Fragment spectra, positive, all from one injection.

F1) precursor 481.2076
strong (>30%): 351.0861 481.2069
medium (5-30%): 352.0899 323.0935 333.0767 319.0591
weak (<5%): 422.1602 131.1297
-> Formula candidates: C25H29N4O6+ (90% of fragment height). Eluted at 4.8 min.

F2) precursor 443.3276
strong (>30%): 330.2799 [C22H36NO+] 425.3162 [C27H41N2O2+] 426.3210
medium (5-30%): 331.2844 138.1263 [C9H16N+] 246.2208 [C17H28N+] 184.0723 133.1024 105.0681 175.1460
-> Best ion formula, uncertain: C27H43N2O3+. (p = 0.73). Eluted at 5.9 min.

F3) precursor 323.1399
strong (>30%): 131.0482 [C9H7O+]
medium (5-30%): 158.0605 [C10H8NO+] 103.0539 [C8H7+] 146.0591 [C9H8NO+] 132.0527 130.0645 [C9H8N+]
weak (<5%): 323.1363 [precursor]
-> [M+H]+ of C19H18N2O3; best candidate, uncertain: O=C(C=Cc1ccccc1)NCCC1(O)C(=O)Nc2ccccc21. (p = 0.67). Eluted at 4.6 min.
Ranked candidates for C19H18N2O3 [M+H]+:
- O=C(C=Cc1ccccc1)NCCC1(O)C(=O)Nc2ccccc21: 0.67
- none of these: 0.33

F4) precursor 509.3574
strong (>30%): 425.3164 [C27H41N2O2+] 426.3215
medium (5-30%): 175.1500 330.2778 [C22H36NO+] 184.0751 [C12H10NO+] 455.3279 [C28H43N2O3+] 150.0916 [C9H12NO+] 456.3305 [C25H46NO6+] 491.3443 [C28H47N2O5+] 437.3196
-> Best ion formula, uncertain: C28H49N2O6+. This ion alone may not settle the call. (p = 0.84). Eluted at 5.6 min.

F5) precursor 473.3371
strong (>30%): 330.2793 [C22H36NO+] 455.3281 [C28H43N2O3+]
medium (5-30%): 331.2821 456.3274 454.3188 [C28H42N2O3+•] 175.1464 138.1272 [C9H16N+] 246.2202 [C17H28N+] 108.0440 [C6H6NO+] 105.0686
-> Best ion formula, uncertain: C28H45N2O4+. (p = 0.53). Eluted at 5.9 min.
Ranked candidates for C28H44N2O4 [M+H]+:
- CCOc1cnn(CC(=O)C2CCC3C4CCC5CC(C)(O)CCC5(COC)C4CCC23C)c1: 0.14
- none of these: 0.86

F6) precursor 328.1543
strong (>30%): 177.0533 [C10H9O3+] 145.0269 121.0642 [C8H9O+] 328.1562 [precursor]
medium (5-30%): 178.0571 208.0980 122.0686 149.0606 178.0861 [C10H12NO2+] 93.0719
-> Best ion formula, uncertain: C19H22NO4+. This ion alone may not settle the call. (p = 0.82). Eluted at 4.7 min.

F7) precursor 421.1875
strong (>30%): 291.0651 [C18H11O4+]
medium (5-30%): 421.1872 [precursor] 292.0686 362.1402
weak (<5%): 263.0709 [C17H11O3+] 247.0740 [C17H11O2+] 235.0757 [C16H11O2+]
-> Ion C23H25N4O4+, likely [M+H]+ of C23H24N4O4; structure open. (p = 0.78). Eluted at 4.7 min.

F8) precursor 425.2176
strong (>30%): 295.0961 [C18H15O4+] 425.2182 [precursor]
medium (5-30%): 296.1001 267.1035 [C20H13N+•] 277.0837 423.1915 235.0757 [C16H11O2+] 263.0766 [C11H11N4O4+] 111.0436 [C6H7O2+] 423.2370
-> Ion C23H29N4O4+, likely [M+H]+ of C23H28N4O4; structure open. A better scan would help confirm this. (p = 0.76). Eluted at 4.4 min.

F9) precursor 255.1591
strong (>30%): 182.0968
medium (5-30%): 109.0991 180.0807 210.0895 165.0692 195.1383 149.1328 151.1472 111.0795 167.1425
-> Composition C14H23O4+; not identified further. A better scan would help confirm this. Much of the strong signal is not assigned to this ion. Eluted at 5.5 min.

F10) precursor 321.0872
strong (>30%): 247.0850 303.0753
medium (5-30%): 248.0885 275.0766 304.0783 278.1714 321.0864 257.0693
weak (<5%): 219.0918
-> Precursor loses H2O to 303.0753, C2H2O3 to 247.0850. Eluted at 5.1 min.

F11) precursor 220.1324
strong (>30%): 146.0962 [C10H12N+]
medium (5-30%): 220.1339 [precursor] 175.0994 [C11H13NO+•] 147.1012
weak (<5%): 160.0748 [C10H10NO+] 147.0689
-> Ion C13H18NO2+, likely [M+H]+ of C13H17NO2; structure open. (p = 0.86). Eluted at 5.4 min.

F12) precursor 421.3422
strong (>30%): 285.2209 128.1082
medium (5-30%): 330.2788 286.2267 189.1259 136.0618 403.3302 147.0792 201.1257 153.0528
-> Precursor loses H2O to 403.3302, C3H9NO2 to 330.2788. Eluted at 5.8 min.

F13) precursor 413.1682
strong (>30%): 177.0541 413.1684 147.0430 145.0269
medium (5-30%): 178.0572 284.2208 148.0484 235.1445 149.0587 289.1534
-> No confident match or formula. Eluted at 4.5 min.

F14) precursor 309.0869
strong (>30%): 263.0807 [C16H11N2O2+]
medium (5-30%): 206.0827 [C14H10N2+•] 264.0847 281.0915 [C16H13N2O3+] 207.0892 235.0845 234.0777 205.0765 [C14H9N2+] 309.0860 [precursor]
-> Likely Flazin, O=C(O)c1cc2c([nH]c3ccccc32)c(-c2ccc(CO)o2)n1 (C17H12N2O4, [M+H]+). Class: Harmala alkaloids. (p = 0.81). Eluted at 4.6 min.
Ranked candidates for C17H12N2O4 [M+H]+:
- Flazin, O=C(O)c1cc2c([nH]c3ccccc32)c(-c2ccc(CO)o2)n1: 0.81
- none of these: 0.19

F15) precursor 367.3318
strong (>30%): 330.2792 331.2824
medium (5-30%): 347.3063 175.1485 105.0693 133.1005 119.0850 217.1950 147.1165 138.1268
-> By mass alone: 147.1165 C11H15+, 138.1268 C9H16N+, 133.1005 C10H13+, 119.0850 C9H11+, 105.0693 C8H9+. Eluted at 5.7 min.

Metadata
Source given for the study: food metagenome
MS platform: maXis
Study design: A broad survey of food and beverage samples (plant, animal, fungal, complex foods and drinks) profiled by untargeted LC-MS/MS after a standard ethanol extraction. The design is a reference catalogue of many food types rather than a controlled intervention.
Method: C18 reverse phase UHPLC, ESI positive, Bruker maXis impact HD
Material: Grain_mixture_only_brewing
Food category: food_source_plant
Setting: solid material, frozen
Extract: ethanol-water (19:1)
Project: GFOP - Food - Beverage - Data set 1
